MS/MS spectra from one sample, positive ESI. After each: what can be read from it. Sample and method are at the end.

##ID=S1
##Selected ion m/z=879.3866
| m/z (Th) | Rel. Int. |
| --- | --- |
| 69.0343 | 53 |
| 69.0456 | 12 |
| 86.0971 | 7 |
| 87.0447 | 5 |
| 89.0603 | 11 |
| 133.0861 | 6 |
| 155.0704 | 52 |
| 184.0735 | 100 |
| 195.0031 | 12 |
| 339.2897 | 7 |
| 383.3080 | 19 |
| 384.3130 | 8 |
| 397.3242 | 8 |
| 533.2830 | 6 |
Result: Low-mass fragments fit 133.0861 C6H13O3+, 89.0603 C4H9O2+, 87.0447 C4H7O2+, 86.0971 C5H12N+, 69.0456 C3H5N2+, 69.0343 C4H5O+. Eluted at 14.1 min.

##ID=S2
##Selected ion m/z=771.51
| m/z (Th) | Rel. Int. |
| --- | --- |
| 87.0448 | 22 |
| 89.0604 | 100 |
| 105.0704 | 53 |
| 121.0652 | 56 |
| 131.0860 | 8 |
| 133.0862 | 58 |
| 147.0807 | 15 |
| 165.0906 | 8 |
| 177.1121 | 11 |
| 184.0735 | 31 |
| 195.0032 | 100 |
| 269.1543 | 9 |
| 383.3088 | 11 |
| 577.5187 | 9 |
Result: Low-mass fragments fit 133.0862 C6H13O3+, 131.0860 C10H11+, 121.0652 C8H9O+, 105.0704 C8H9+, 89.0604 C4H9O2+, 87.0448 C4H7O2+. Commonly read as 133.0862 (polyethylene glycol unit), 89.0604 (polyethylene glycol unit), though other structures fit. Eluted at 14.1 min.

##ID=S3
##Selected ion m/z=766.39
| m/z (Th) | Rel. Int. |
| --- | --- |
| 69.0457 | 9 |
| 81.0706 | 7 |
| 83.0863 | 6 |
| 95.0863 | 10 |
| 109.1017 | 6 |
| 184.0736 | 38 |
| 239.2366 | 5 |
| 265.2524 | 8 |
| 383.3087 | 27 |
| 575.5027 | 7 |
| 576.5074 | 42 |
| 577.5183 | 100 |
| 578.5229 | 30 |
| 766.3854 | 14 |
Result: Low-mass fragments fit 109.1017 C8H13+, 95.0863 C7H11+, 83.0863 C6H11+, 81.0706 C6H9+. Eluted at 14.2 min.

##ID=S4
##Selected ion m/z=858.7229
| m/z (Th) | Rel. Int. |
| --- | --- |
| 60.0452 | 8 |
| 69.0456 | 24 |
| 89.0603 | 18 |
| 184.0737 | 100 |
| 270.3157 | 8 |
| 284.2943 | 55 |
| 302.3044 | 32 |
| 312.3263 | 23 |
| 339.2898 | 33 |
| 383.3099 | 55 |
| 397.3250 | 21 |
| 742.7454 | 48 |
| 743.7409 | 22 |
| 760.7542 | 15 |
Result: Low-mass fragments fit 89.0603 C4H9O2+, 69.0456 C3H5N2+, 60.0452 C2H6NO+. Commonly read as 89.0603 (polyethylene glycol unit), though other structures fit. Eluted at 14.2 min.

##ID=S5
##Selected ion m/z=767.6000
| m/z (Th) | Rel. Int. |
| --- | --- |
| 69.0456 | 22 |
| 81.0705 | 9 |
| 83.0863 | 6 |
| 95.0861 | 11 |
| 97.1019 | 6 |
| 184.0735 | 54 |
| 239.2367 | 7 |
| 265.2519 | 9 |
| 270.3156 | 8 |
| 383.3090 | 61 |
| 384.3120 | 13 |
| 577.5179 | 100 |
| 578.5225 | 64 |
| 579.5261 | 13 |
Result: Low-mass fragments fit 97.1019 C7H13+, 95.0861 C7H11+, 83.0863 C6H11+, 81.0705 C6H9+, 69.0456 C3H5N2+. Eluted at 14.2 min.

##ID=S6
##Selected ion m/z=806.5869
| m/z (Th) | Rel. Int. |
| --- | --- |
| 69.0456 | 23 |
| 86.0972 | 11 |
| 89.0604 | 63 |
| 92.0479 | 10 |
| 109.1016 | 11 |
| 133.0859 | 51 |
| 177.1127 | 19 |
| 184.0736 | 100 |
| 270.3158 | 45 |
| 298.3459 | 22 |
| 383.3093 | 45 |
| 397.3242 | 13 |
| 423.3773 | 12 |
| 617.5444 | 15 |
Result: Low-mass fragments fit 109.1016 C8H13+, 89.0604 C4H9O2+, 86.0972 C5H12N+, 69.0456 C3H5N2+. Commonly read as 89.0604 (polyethylene glycol unit), though other structures fit. Eluted at 14.2 min.

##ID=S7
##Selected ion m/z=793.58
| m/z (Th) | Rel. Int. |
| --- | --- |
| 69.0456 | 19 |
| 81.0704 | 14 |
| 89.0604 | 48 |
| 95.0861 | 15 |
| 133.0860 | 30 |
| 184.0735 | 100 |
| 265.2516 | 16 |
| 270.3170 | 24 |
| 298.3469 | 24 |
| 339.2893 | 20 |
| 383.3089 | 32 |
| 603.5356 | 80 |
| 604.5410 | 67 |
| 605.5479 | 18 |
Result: Best ion formula, uncertain: C42H83NO10P+. The selected precursor is its M+1 isotope peak. (p = 0.67). Eluted at 14.2 min.

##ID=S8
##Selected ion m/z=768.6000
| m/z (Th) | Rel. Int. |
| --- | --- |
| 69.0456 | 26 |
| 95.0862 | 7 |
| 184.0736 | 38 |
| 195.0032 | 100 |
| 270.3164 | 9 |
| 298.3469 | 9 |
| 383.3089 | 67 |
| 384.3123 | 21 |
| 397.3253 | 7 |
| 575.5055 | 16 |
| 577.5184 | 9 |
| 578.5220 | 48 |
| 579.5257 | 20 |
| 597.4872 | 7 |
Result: Low-mass fragments fit 95.0862 C7H11+, 69.0456 C3H5N2+. Eluted at 14.2 min.

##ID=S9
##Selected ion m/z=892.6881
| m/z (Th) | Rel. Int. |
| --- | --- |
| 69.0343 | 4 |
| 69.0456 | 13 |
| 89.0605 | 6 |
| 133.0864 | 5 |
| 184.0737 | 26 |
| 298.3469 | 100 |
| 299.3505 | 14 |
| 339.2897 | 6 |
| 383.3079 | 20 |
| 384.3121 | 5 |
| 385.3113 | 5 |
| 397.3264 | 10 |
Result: Low-mass fragments fit 89.0605 C4H9O2+, 69.0456 C3H5N2+. Eluted at 14.3 min.

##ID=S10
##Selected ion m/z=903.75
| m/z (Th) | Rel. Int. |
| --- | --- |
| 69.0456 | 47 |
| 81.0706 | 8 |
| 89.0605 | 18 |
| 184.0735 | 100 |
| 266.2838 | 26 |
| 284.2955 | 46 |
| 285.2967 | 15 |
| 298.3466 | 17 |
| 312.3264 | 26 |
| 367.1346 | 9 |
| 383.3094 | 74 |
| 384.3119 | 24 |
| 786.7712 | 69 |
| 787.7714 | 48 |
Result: Low-mass fragments fit 89.0605 C4H9O2+, 81.0706 C6H9+, 69.0456 C3H5N2+. Commonly read as 89.0605 (polyethylene glycol unit), though other structures fit. Eluted at 14.3 min.

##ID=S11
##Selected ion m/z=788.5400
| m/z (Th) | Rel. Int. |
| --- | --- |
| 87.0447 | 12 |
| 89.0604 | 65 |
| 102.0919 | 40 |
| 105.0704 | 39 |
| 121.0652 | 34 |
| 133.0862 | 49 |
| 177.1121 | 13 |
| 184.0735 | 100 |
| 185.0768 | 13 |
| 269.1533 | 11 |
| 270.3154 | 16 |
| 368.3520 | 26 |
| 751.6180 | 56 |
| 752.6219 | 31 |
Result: Low-mass fragments fit 133.0862 C6H13O3+, 121.0652 C8H9O+, 105.0704 C8H9+, 102.0919 C5H12NO+, 89.0604 C4H9O2+, 87.0447 C4H7O2+. Commonly read as 133.0862 (polyethylene glycol unit), 89.0604 (polyethylene glycol unit), though other structures fit. Eluted at 14.3 min.

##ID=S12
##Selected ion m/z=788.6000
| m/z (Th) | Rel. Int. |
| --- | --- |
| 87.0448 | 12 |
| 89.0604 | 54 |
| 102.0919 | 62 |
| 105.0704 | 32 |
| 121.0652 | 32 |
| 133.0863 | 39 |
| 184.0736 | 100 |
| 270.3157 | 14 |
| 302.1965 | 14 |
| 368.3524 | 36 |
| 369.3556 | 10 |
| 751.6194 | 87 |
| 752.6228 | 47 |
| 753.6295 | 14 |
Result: Low-mass fragments fit 133.0863 C6H13O3+, 121.0652 C8H9O+, 105.0704 C8H9+, 102.0919 C5H12NO+, 89.0604 C4H9O2+, 87.0448 C4H7O2+. Commonly read as 133.0863 (polyethylene glycol unit), 89.0604 (polyethylene glycol unit), though other structures fit. Eluted at 14.3 min.

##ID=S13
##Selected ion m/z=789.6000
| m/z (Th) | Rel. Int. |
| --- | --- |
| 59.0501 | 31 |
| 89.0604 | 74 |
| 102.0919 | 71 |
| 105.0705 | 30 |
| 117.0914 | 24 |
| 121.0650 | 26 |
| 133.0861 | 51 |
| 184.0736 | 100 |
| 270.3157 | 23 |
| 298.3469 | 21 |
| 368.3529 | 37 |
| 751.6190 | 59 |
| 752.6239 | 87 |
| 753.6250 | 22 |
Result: Low-mass fragments fit 133.0861 C6H13O3+, 121.0650 C8H9O+, 117.0914 C6H13O2+, 105.0705 C8H9+, 102.0919 C5H12NO+, 89.0604 C4H9O2+, 59.0501 C3H7O+. Commonly read as 133.0861 (polyethylene glycol unit), 89.0604 (polyethylene glycol unit), though other structures fit. Eluted at 14.3 min.

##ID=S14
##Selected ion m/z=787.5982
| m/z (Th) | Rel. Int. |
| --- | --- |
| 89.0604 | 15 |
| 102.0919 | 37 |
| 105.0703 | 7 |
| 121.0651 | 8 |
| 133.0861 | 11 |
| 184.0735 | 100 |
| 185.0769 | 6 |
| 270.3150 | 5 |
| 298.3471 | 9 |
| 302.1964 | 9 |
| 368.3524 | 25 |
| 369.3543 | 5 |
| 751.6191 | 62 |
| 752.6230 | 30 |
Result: Low-mass fragments fit 133.0861 C6H13O3+, 121.0651 C8H9O+, 105.0703 C8H9+, 102.0919 C5H12NO+, 89.0604 C4H9O2+. Commonly read as 89.0604 (polyethylene glycol unit), though other structures fit. Eluted at 14.3 min.

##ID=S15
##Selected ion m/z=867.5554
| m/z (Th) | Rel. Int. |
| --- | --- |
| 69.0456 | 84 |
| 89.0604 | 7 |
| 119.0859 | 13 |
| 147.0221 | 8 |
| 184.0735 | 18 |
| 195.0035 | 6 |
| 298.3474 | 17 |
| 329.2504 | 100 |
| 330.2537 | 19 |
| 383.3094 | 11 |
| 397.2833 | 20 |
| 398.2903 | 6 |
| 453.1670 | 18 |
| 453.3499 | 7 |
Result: Low-mass fragments fit 119.0859 C9H11+, 89.0604 C4H9O2+, 69.0456 C3H5N2+. Eluted at 14.4 min.

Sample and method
Organism or sample type: Nostoc punctiforme
MS platform: Q Exactive
Preparation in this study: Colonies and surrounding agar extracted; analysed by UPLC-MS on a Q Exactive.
Strain: ATCC 29133 (PCC 73102)
Genotype: pks2 knockout
Data set: Nostoc punctiforme ATCC 29133
Repository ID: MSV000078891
